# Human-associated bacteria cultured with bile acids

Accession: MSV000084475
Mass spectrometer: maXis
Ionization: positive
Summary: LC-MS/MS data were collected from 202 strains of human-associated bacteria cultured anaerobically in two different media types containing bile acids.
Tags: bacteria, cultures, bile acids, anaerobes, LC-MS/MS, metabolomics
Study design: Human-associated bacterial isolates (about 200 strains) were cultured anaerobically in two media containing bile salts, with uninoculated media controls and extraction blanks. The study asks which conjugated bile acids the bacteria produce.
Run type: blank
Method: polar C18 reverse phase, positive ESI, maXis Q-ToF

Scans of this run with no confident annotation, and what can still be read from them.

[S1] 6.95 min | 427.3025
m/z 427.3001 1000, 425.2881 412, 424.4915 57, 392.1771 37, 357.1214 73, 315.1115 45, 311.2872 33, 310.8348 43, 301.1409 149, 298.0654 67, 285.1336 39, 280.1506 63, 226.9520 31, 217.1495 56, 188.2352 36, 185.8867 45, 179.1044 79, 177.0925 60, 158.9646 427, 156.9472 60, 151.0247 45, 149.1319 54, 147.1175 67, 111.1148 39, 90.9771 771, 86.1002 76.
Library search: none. No formula scored well. By mass alone: 149.1319 C11H17+, 147.1175 C11H15+.

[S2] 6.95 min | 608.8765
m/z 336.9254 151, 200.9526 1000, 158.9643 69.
Reads as inorganic or metal-containing ion.

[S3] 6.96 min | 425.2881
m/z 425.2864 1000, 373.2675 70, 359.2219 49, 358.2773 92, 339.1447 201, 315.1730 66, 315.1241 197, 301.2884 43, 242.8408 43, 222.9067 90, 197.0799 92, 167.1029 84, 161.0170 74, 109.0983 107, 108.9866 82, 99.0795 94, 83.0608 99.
Best ion formula, uncertain: C22H42NaO6+. This scan alone may not settle the call.
